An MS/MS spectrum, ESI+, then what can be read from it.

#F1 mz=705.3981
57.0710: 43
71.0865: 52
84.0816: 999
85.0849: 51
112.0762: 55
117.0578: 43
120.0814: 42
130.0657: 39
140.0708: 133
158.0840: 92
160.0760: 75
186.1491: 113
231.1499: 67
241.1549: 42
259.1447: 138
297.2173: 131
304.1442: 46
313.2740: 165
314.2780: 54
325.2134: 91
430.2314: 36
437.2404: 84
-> Small ions: 112.0762 C6H10NO+, 84.0816 C5H10N+, 71.0865 C5H11+. Elutes at 12.9 min.

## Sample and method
Organism: Fusarium fujikuroi
Acquired on: Q Exactive
Medium: high-nitrogen ICI medium (60 mM NH4NO3)
Treatment: unconditioned medium control
Material: culture extract
Project: Fusarium
Tags: Co-Culture 10% ICI 100% ICI
